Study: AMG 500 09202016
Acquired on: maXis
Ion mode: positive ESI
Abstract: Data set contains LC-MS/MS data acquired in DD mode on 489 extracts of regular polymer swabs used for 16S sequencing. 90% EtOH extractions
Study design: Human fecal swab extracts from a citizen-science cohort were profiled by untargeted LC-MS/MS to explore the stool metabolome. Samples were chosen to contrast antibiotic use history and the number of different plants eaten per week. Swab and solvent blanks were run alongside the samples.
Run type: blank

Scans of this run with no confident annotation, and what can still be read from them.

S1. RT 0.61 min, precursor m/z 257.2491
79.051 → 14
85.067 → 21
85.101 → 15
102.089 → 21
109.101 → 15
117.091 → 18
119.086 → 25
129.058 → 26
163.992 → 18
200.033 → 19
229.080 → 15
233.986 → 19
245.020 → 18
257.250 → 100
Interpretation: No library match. No formula scored well.

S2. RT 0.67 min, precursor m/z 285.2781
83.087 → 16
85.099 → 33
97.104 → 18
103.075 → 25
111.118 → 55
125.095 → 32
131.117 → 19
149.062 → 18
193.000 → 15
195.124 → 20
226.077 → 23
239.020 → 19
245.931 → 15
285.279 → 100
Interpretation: The ion is C18H37O2+. This scan alone may not settle the call. Some main peaks are unassigned, so the spectrum may be mixed.

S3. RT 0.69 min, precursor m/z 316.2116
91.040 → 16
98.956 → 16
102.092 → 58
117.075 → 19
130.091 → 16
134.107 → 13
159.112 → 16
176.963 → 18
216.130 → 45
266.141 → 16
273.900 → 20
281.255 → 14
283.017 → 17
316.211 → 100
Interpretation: Best ion formula, uncertain: C16H30NO5+. Some main peaks are unassigned, so the spectrum may be mixed.

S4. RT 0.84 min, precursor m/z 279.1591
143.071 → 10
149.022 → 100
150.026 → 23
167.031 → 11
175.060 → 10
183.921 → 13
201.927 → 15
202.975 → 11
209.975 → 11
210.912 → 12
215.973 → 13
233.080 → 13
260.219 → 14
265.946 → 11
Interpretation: The ion is C16H23O4+. Some main peaks are unassigned, so the spectrum may be mixed.

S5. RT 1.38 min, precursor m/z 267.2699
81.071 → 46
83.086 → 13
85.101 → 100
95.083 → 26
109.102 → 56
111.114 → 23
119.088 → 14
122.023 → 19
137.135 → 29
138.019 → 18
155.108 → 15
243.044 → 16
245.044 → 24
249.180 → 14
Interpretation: Best ion formula, uncertain: C18H35O+.

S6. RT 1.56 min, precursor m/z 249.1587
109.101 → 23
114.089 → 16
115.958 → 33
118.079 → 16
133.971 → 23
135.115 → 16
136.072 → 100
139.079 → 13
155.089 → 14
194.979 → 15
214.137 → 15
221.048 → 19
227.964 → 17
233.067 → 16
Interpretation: Best ion formula, uncertain: C12H22N2NaO2+. This scan alone may not settle the call. Some main peaks are unassigned, so the spectrum may be mixed.

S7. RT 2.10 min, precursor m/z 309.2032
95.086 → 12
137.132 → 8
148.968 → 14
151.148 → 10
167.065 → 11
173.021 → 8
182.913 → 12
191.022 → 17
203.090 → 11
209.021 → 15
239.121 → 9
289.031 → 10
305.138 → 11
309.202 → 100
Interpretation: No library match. No formula scored well. By mass alone: 151.148 C11H19+, 137.132 C10H17+, 95.086 C7H11+.

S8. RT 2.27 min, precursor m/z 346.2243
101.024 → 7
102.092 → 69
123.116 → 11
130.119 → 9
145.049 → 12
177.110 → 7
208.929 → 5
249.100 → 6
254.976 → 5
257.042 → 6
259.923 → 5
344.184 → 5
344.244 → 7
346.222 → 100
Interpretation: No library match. No formula scored well. By mass alone: 123.116 C9H15+, 101.024 C4H5O3+.

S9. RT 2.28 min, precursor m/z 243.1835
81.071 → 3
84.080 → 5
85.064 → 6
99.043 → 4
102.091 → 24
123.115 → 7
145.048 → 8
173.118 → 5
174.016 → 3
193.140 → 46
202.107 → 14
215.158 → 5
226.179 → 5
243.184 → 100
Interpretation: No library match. No formula scored well. By mass alone: 173.118 C9H17O3+, 84.080 C5H10N+, 81.071 C6H9+.

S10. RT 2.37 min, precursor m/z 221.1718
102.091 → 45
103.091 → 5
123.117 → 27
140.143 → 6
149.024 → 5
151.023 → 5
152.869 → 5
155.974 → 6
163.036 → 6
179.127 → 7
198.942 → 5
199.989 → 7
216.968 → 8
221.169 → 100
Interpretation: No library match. No formula scored well. By mass alone: 140.143 C9H18N+.

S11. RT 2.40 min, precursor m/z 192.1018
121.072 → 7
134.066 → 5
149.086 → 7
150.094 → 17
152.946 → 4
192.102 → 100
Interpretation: Best ion formula, uncertain: C11H14NO2+.

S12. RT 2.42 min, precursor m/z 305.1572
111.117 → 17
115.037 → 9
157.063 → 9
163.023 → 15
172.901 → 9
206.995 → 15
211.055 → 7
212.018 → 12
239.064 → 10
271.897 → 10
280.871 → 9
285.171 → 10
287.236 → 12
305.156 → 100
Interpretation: Best ion formula, uncertain: C12H26NaO7+. Another ion of the same compound would help confirm this.

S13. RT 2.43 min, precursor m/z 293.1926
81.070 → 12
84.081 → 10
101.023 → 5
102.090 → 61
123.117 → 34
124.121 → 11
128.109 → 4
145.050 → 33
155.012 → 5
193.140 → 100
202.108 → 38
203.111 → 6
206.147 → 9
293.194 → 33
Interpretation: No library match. No formula scored well. By mass alone: 123.117 C9H15+, 84.081 C5H10N+, 81.070 C6H9+.

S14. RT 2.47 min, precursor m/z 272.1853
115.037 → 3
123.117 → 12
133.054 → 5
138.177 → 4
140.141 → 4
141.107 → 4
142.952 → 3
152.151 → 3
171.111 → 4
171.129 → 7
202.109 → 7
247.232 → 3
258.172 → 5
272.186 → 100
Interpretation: Best ion formula, uncertain: C14H26NO4+.

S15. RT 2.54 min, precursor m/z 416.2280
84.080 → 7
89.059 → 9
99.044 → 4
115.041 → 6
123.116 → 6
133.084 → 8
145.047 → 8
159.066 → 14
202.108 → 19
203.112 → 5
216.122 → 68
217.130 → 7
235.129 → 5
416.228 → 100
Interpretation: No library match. No formula scored well. By mass alone: 123.116 C9H15+, 89.059 C4H9O2+.

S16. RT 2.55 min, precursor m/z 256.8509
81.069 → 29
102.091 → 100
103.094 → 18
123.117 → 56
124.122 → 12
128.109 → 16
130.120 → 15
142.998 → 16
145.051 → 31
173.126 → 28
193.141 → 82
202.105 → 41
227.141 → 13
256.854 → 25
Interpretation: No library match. No formula scored well.

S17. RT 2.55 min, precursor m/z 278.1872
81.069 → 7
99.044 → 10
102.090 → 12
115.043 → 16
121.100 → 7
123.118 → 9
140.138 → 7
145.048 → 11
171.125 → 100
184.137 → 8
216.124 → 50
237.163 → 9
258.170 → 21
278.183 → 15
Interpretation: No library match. No formula scored well. By mass alone: 121.100 C9H13+, 81.069 C6H9+.

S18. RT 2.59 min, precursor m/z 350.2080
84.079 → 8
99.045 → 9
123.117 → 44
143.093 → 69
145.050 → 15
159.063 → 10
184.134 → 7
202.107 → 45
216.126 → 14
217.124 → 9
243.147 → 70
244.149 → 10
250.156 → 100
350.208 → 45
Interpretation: Best ion formula, uncertain: C18H28N3O4+. This spectrum alone may not be enough to confirm it. (p = 0.56).
Peak formulas, by exact mass: 99.045 = C5H7O2+ | 123.117 = C9H15+ | 145.050 = C6H9O4+ | 202.107 = C9H16NO4+ (loss of C9H12N2) | 216.126 = C13H16N2O+• | 243.147 = C15H19N2O+ (loss of C3H9NO3) | 250.156 = C13H20N3O2+ (loss of C5H8O2) | 350.208 = C18H28N3O4+ (precursor)

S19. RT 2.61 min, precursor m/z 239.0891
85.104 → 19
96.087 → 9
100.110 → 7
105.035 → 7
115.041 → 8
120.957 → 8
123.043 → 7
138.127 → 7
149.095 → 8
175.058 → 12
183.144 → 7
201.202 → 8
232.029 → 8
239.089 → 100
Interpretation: Best ion formula, uncertain: C10H16NaO5+. Another ion of the same compound would help confirm this.

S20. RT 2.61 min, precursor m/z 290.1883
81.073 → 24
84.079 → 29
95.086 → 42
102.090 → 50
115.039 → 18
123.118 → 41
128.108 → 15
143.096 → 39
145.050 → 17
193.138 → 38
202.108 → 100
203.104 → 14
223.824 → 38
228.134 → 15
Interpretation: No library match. No formula scored well. By mass alone: 95.086 C7H11+.

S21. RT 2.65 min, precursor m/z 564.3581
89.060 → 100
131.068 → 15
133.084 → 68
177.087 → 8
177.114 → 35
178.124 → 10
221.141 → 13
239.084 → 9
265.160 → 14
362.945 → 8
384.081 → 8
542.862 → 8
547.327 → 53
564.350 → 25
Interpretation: The ion is C24H54NO13+. This scan alone may not settle the call. (p = 0.95).
Peak formulas, by exact mass: 89.060 = C4H9O2+ | 177.114 = C11H15NO+• | 178.124 = C11H16NO+ | 221.141 = C13H19NO2+• | 265.160 = C19H21O+

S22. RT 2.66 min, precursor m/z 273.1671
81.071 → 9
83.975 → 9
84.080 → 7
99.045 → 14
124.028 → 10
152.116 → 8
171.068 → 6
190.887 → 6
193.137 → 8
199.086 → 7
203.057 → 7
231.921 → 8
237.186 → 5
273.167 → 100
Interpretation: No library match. No formula scored well. By mass alone: 84.080 C5H10N+.

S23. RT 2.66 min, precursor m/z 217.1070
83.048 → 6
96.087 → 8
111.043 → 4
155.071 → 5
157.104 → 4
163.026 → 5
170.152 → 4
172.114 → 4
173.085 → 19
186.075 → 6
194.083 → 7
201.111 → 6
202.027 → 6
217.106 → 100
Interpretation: The ion is C10H17O5+. This scan alone may not settle the call.

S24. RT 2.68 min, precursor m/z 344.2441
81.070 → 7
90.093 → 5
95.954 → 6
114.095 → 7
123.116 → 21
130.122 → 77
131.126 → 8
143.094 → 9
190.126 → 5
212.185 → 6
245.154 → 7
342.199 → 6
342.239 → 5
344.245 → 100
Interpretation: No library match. Formula candidates: C18H34NO5+, score 0.39. By mass alone: 123.116 C9H15+, 81.070 C6H9+.

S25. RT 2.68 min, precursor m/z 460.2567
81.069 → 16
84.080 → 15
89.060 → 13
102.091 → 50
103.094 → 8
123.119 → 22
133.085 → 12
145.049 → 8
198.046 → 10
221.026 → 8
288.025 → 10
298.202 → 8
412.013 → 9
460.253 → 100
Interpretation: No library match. No formula scored well. Neutral losses: C6H10O5 to 298.202. By mass alone: 89.060 C4H9O2+, 84.080 C5H10N+.

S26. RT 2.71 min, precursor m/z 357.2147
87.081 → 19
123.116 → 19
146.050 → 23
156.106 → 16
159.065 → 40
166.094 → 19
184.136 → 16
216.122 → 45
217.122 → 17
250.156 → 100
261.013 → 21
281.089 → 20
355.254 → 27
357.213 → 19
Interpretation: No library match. No formula scored well. By mass alone: 87.081 C5H11O+.

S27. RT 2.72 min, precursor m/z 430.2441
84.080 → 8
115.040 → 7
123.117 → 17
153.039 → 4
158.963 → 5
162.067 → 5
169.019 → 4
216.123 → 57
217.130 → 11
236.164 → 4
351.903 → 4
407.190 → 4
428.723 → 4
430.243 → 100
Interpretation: [M+H]+ of C21H35NO8, probably COC(=O)CCC(=O)OCCN1C(C)(C)CC(OC(=O)CCC(=O)OC)CC1(C)C. This scan alone may not settle the call. (p = 0.73).
Peak formulas, by exact mass: 84.080 = C5H10N+ tetrahydropyridinium (piperidine type) | 123.117 = C9H15+ | 153.039 = C4H9O6+ | 216.123 = C10H18NO4+ | 236.164 = C14H22NO2+ (loss of C7H14O6) | 430.243 = C21H36NO8+ (precursor)
Structure candidates for C21H35NO8 [M+H]+, most likely first: COC(=O)CCC(=O)OCCN1C(C)(C)CC(OC(=O)CCC(=O)OC)CC1(C)C 0.73 | something else 0.27

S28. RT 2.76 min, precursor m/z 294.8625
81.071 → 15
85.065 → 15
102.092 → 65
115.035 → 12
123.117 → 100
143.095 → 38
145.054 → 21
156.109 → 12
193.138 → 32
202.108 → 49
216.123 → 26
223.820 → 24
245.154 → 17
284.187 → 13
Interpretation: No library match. No formula scored well. By mass alone: 85.065 C5H9O+.

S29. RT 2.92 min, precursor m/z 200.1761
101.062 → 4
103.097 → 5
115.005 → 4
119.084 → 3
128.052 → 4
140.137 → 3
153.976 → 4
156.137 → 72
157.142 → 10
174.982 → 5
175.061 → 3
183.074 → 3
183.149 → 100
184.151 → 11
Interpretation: Best ion formula, uncertain: C10H22N3O+. Another ion of the same compound would help confirm this. (p = 0.85).
Peak formulas, by exact mass: 156.137 = C9H18NO+ (loss of CH4N2) | 183.149 = C10H19N2O+ (loss of NH3)
